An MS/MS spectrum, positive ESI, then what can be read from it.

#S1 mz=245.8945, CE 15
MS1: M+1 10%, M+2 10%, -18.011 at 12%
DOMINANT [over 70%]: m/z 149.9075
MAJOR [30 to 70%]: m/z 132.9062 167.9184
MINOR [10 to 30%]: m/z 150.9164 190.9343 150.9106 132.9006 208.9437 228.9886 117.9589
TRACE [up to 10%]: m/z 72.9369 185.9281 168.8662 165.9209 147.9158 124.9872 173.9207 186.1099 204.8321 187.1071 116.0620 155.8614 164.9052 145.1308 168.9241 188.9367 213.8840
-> Reads as inorganic or metal-containing ion. tR 310 s.

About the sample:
Mass spectrometer: Waters SYNAPT G2-S
